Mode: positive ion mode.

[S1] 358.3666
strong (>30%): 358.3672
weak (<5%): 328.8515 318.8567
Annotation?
Tentative composition C22H48NO2+. This scan alone may not settle the call. Elutes at 0.0 min.

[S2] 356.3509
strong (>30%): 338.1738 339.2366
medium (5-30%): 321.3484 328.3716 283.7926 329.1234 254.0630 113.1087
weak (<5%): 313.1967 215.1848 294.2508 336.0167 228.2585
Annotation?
Tentative composition C22H46NO2+. Some main peaks are unassigned, so the spectrum may be mixed. Elutes at 0.1 min.

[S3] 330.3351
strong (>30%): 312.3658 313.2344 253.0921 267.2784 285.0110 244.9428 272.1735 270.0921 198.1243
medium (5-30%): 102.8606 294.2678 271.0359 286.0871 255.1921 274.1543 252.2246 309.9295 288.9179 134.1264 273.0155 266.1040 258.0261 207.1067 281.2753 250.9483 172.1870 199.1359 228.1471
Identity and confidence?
Tentative composition C20H44NO2+. Some main peaks are unassigned, so the spectrum may be mixed. Elutes at 0.1 min.

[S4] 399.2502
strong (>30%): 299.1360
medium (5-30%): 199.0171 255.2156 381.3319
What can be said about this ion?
The ion is C18H40O7P+. This scan alone may not settle the call. Some main peaks are unassigned, so the spectrum may be mixed. Elutes at 0.1 min.

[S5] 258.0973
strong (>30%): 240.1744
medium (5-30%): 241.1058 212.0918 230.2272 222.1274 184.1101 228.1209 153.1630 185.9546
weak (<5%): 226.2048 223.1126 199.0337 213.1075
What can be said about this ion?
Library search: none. Formula: undetermined. Neutral losses: CH2O2 to 212.0918. Elutes at 0.2 min.

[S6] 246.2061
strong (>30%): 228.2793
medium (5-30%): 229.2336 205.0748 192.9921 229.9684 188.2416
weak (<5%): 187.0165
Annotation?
Tentative composition C13H28NO3+. Some main peaks are unassigned, so the spectrum may be mixed. Elutes at 0.4 min.

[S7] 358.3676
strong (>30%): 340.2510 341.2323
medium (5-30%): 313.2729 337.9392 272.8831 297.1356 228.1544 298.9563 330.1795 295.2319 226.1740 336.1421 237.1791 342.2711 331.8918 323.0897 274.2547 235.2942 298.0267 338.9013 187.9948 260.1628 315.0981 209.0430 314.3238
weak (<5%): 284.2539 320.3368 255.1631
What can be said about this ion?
Tentative composition C22H48NO2+. This scan alone may not settle the call. Some main peaks are unassigned, so the spectrum may be mixed. Elutes at 0.9 min.

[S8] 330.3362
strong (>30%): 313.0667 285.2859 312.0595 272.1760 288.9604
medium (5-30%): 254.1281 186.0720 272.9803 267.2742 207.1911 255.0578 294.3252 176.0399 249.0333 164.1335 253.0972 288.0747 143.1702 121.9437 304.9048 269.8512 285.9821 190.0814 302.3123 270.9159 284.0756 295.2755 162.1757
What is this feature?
Tentative composition C20H44NO2+. Some main peaks are unassigned, so the spectrum may be mixed. Elutes at 1.0 min.

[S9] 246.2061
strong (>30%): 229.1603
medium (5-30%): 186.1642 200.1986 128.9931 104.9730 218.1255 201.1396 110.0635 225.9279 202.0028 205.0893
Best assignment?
Tentative composition C13H28NO3+. Some main peaks are unassigned, so the spectrum may be mixed. Elutes at 1.1 min.

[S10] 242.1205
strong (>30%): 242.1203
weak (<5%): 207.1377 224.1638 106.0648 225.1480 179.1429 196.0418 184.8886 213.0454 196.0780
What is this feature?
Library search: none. Formula: undetermined. Neutral losses: C2H6O to 196.0780. Low-mass fragments fit 106.0648 C7H8N+. Elutes at 1.3 min.

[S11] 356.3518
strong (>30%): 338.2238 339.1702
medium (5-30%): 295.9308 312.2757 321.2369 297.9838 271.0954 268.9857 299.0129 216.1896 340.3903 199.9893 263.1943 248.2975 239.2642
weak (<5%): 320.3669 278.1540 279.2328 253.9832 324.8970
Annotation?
Tentative composition C22H46NO2+. Some main peaks are unassigned, so the spectrum may be mixed. Elutes at 1.4 min.

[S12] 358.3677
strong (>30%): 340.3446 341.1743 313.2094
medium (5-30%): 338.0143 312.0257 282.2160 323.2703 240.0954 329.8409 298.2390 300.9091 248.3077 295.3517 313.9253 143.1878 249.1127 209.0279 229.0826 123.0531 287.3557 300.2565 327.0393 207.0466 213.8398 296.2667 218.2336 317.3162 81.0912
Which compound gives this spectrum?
Tentative composition C22H48NO2+. Some main peaks are unassigned, so the spectrum may be mixed. Elutes at 1.8 min.

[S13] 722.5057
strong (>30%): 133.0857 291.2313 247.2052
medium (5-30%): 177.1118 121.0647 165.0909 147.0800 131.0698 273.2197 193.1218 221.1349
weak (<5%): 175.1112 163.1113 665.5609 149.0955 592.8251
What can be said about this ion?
[M+NH4]+ of C37H68O12; a weak lead is CCCCCCCCCc1ccc(OCCOCCOCCOCCOCCOCCOCCOCCOCCOCCOCCO)cc1 or something close to it. Likely class: Phenol ethers. Estimated probability 0.52. Elutes at 1.9 min.
Assigned peaks: m/z 291.2313 C19H31O2+ | m/z 273.2197 C19H29O+ | m/z 247.2052 C17H27O+ | m/z 193.1218 C12H17O2+ | m/z 177.1118 C8H17O4+ | m/z 175.1112 C12H15O+ | m/z 165.0909 C10H13O2+ | m/z 163.1113 C11H15O+ | m/z 149.0955 C10H13O+ | m/z 147.0800 C10H11O+ | m/z 133.0857 C6H13O3+ | m/z 131.0698 C6H11O3+ | m/z 121.0647 C8H9O+
Candidates for C37H68O12 [M+NH4]+, with the chance of each: 0.39 CCCCCCCCCc1ccc(OCCOCCOCCOCCOCCOCCOCCOCCOCCOCCOCCO)cc1 | 0.05 CCCCCCC(C)(C)c1ccc(OCCOCCOCCOCCOCCOCCOCCOCCOCCOCCOCCO)cc1 | 0.05 CCC(C)CCC(CC)c1ccc(OCCOCCOCCOCCOCCOCCOCCOCCOCCOCCOCCO)cc1 | 0.04 CCCCCC(C)(CC)c1ccc(OCCOCCOCCOCCOCCOCCOCCOCCOCCOCCOCCO)cc1 | 0.47 something else

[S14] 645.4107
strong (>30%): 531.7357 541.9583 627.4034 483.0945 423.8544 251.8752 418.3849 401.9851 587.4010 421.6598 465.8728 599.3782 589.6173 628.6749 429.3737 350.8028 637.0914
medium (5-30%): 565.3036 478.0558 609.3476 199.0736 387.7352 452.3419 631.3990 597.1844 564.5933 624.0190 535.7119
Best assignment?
Tentative composition C36H57N2O8+. This ion alone may not settle the call. Some main peaks are unassigned, so the spectrum may be mixed. Elutes at 2.1 min.

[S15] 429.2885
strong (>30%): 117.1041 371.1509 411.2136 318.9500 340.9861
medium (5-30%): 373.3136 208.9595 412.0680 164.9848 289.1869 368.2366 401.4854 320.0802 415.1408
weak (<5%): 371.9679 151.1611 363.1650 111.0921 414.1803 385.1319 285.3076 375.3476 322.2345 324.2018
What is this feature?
Likely siloxane background ion. This scan alone may not settle the call. Estimated probability 0.93. Elutes at 2.1 min.

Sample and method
Source given for the study: soil microbial community
Mass spectrometer: LTQ Orbitrap Velos Pro
Method: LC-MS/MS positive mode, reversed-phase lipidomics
Time: 20 min after wet-up
Treatment: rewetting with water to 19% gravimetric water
Material: arid grassland soil
Project: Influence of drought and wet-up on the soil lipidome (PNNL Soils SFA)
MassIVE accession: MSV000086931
